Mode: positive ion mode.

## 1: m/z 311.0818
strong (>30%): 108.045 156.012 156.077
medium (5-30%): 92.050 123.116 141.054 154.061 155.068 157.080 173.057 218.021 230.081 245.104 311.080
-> Likely Sulfadimethoxine, COc1cc(NS(=O)(=O)c2ccc(N)cc2)nc(OC)n1 (C12H14N4O4S, [M+H]+). Likely class: Benzene and substituted derivatives. Confidence 0.78. Eluted at 260 s.
Peaks:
- 92.050 = C6H6N+ (*c1ccc(N)cc1)
- 108.045 = C6H6NO+
- 123.116 = C9H15+
- 141.054 = C7H9O3+
- 154.061 = C6H8N3O2+ (*Nc1cc(OC)nc(OC)n1)
- 156.012 = C6H6NO2S+ (*S(=O)(=O)c1ccc(N)cc1)
- 156.077 = C6H10N3O2+ (*Nc1cc(OC)nc(OC)n1)
- 245.104 = C12H13N4O2+ (H2O2S lost)
- 311.080 = C12H15N4O4S+ (precursor)
Chance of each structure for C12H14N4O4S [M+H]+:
- Sulfadimethoxine, COc1cc(NS(=O)(=O)c2ccc(N)cc2)nc(OC)n1: 0.78
- sulphamoprine, COc1cc(OC)nc(NS(=O)(=O)c2ccc(N)cc2)n1: 0.09
- Sulfadoxine, COc1ncnc(NS(=O)(=O)c2ccc(N)cc2)c1OC: 0.05
- something else: 0.08

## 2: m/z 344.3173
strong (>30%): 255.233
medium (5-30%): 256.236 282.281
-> Best ion formula, uncertain: C20H42NO3+. Confidence 0.74. Eluted at 425 s.
Peaks:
- 255.233 = C16H31O2+ (C4H11NO lost)
- 282.281 = C18H36NO+ (C2H6O2 lost)

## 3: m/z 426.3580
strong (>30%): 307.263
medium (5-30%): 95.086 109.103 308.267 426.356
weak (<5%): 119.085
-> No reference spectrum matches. No confident formula. By mass alone: 109.103 C8H13+, 95.086 C7H11+. Eluted at 443 s.

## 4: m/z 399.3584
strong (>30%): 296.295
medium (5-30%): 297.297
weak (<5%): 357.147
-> [M+H]+ of C23H46N2O3; probably pendecamaine, CCCCCCCCCCCCCCCC(=O)NCCC[N+](C)(C)CC(=O)[O-] or a near isomer. Likely class: Carboxylic acids and derivatives. Confidence 0.80. Eluted at 449 s.
Peaks:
- 296.295 = C19H38NO+
Chance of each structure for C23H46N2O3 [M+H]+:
- pendecamaine, CCCCCCCCCCCCCCCC(=O)NCCC[N+](C)(C)CC(=O)[O-]: 0.80
- something else: 0.20

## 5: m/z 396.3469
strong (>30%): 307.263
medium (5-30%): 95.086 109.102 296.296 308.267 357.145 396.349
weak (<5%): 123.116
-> Ion C24H46NO3+, likely [M]+ of C24H46NO3; structure open. Likely class: Fatty Acyls. Confidence 0.83. Eluted at 452 s.
Peaks:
- 95.086 = C7H11+
- 109.102 = C8H13+
- 123.116 = C9H15+
- 296.296 = C19H38NO+
- 307.263 = C20H35O2+ (C4H11NO lost)
- 396.349 = C24H46NO3+ (precursor)
Chance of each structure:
- CCCCCC=CCC=CCCCCCCCC(=O)OCC[N+](C)(C)CCO as [M]+ (in silico): 0.15
- CCCCCC=CCC=CCCCCCCCC(=O)OCCN(C)CCOC as [M+H]+: 0.03
- something else: 0.82

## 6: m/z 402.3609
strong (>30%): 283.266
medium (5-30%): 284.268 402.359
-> Best ion formula, uncertain: C23H48NO4+. Confidence 0.63. Eluted at 457 s.
Peaks:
- 283.266 = C18H35O2+
- 402.359 = C23H48NO4+ (precursor)
Chance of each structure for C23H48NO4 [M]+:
- 2-hexadecanoyloxyethyl-bis(2-hydroxyethyl)-methylazanium, CCCCCCCCCCCCCCCC(=O)OCC[N+](C)(CCO)CCO: 0.47
- something else: 0.53

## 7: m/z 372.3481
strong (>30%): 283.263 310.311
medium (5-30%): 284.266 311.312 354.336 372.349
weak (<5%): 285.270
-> Ion C22H46NO3+, likely [M+H]+ of C22H45NO3; structure open. Confidence 0.82. Eluted at 463 s.
Peaks:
- 283.263 = C18H35O2+ (C4H11NO lost)
- 310.311 = C20H40NO+ (C2H6O2 lost)
- 354.336 = C22H44NO2+ (H2O lost)
- 372.349 = C22H46NO3+ (precursor)
Chance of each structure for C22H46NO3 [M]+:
- 2-hexadecanoyloxyethyl-(2-hydroxyethyl)-dimethylazanium, CCCCCCCCCCCCCCCC(=O)OCC[N+](C)(C)CCO: 0.11
- something else: 0.89

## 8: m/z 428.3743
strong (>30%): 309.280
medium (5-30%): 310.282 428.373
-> [M]+ of C25H50NO4; a weak lead is CCCCCCCCC=CCCCCCCCC(=O)OCC[N+](C)(CCO)CCO or something close to it. Confidence 0.59. Eluted at 468 s.
Peaks:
- 309.280 = C20H37O2+
- 428.373 = C25H50NO4+ (precursor)
Chance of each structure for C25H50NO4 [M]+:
- CCCCCCCCC=CCCCCCCCC(=O)OCC[N+](C)(CCO)CCO: 0.59
- something else: 0.41

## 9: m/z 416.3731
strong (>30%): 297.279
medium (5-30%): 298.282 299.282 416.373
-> Best ion formula, uncertain: C24H50NO4+. Confidence 0.75. Eluted at 472 s.
Peaks:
- 297.279 = C19H37O2+
- 416.373 = C24H50NO4+ (precursor)
Chance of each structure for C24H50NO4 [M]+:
- CCCCCCCCCCCCCCCCC(=O)OCC[N+](C)(CCO)CCO (in silico): 0.11
- something else: 0.89

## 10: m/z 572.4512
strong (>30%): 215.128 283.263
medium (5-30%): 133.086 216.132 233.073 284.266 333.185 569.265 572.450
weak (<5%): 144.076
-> Best ion formula, uncertain: C32H62NO7+. Confidence 0.67. Eluted at 491 s.
Peaks:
- 215.128 = C11H19O4+
- 283.263 = C18H35O2+
- 572.450 = C32H62NO7+ (precursor)
Chance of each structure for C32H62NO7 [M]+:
- CCCCCCCCCCCCCCCC(=O)OCC[N+](C)(CCO)CCOC(=O)CCCCCCCC(=O)O (in silico): 0.14
- something else: 0.86

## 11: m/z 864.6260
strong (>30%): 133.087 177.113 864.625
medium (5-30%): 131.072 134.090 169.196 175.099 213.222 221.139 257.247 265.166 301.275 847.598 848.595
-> [M+NH4]+ of C42H86O16; probably CCCCCCCCCCCCOCCOCCOCCOCCOCCOCCOCCOCCOCCOCCOCCOCCOCCOCCOCCO or a near isomer. Confidence 0.70. Eluted at 497 s.
Peaks:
- 169.196 = C12H25+
- 213.222 = C14H29O+
- 221.139 = C10H21O5+
- 257.247 = C16H33O2+
- 265.166 = C12H25O6+
- 301.275 = C18H37O3+
- 847.598 = C42H87O16+ (NH3 lost)
- 848.595 = C41H86NO16+ (CH4 lost)
- 864.625 = C42H90NO16+ (precursor)
Chance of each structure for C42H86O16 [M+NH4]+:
- CCCCCCCCCCCCOCCOCCOCCOCCOCCOCCOCCOCCOCCOCCOCCOCCOCCOCCOCCO: 0.70
- something else: 0.30

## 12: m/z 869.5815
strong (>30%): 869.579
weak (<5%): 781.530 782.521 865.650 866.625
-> [M+Na]+ of C42H86O16; a weak lead is CCCCCCCCCCCCOCCOCCOCCOCCOCCOCCOCCOCCOCCOCCOCCOCCOCCOCCOCCO or something close to it. This ion alone may not settle the call. Confidence 0.65. Eluted at 499 s.

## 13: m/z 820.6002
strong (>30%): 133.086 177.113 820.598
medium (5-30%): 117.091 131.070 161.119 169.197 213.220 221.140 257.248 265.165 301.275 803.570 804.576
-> Ion C40H86NO15+, likely [M+NH4]+ of C40H82O15; structure open. Confidence 0.74. Eluted at 499 s.
Peaks:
- 117.091 = C6H13O2+
- 131.070 = C6H11O3+
- 169.197 = C12H25+
- 213.220 = C14H29O+
- 221.140 = C10H21O5+
- 257.248 = C16H33O2+
- 265.165 = C12H25O6+
- 301.275 = C18H37O3+
- 803.570 = C40H83O15+ (NH3 lost)
- 820.598 = C40H86NO15+ (precursor)
Chance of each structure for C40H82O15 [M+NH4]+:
- CCCCCCCCCCCCOCCOCCOCCOCCOCCOCCOCCOCCOCCOCCOCCOCCOCCOCCO: 0.39
- CCCCCCOCCOCCOCCOCCOCCOCCOCCOCCOCCOCCOCCOCCOCCOCCOCCCCCC: 0.07
- something else: 0.54

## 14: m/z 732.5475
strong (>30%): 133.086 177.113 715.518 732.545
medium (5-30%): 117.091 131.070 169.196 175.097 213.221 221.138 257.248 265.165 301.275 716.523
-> [M+NH4]+ of C36H74O13; probably CCCCCCCCCCCCOCCOCCOCCOCCOCCOCCOCCOCCOCCOCCOCCOCCO or a near isomer. Likely class: Organooxygen compounds. Confidence 0.75. Eluted at 501 s.
Peaks:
- 117.091 = C6H13O2+
- 131.070 = C6H11O3+
- 169.196 = C12H25+
- 175.097 = C8H15O4+
- 213.221 = C14H29O+
- 221.138 = C10H21O5+
- 257.248 = C16H33O2+
- 265.165 = C12H25O6+
- 301.275 = C18H37O3+
- 715.518 = C36H75O13+ (NH3 lost)
- 732.545 = C36H78NO13+ (precursor)
Chance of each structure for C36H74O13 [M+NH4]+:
- CCCCCCCCCCCCOCCOCCOCCOCCOCCOCCOCCOCCOCCOCCOCCOCCO: 0.75
- something else: 0.25

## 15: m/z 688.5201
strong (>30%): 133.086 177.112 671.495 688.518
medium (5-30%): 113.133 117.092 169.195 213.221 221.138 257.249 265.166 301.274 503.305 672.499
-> [M+NH4]+ of C34H70O12; a weak lead is CCCCCCCCCCCCOCCOCCOCCOCCOCCOCCOCCOCCOCCOCCOCCO or something close to it. Likely class: Organooxygen compounds. Confidence 0.61. Eluted at 502 s.
Peaks:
- 113.133 = C8H17+
- 117.092 = C6H13O2+
- 169.195 = C12H25+
- 213.221 = C14H29O+
- 221.138 = C10H21O5+
- 257.249 = C16H33O2+
- 265.166 = C12H25O6+
- 301.274 = C18H37O3+
- 503.305 = C22H47O12+
- 671.495 = C34H71O12+ (NH3 lost)
- 688.518 = C34H74NO12+ (precursor)
Chance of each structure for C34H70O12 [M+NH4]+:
- CCCCCCCCCCCCOCCOCCOCCOCCOCCOCCOCCOCCOCCOCCOCCO: 0.61
- something else: 0.39

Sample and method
Source given for the study: Homo sapiens
Mass spectrometer: maXis
Sample: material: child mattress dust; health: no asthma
Data set: Mattress Dust
Tags: asthma
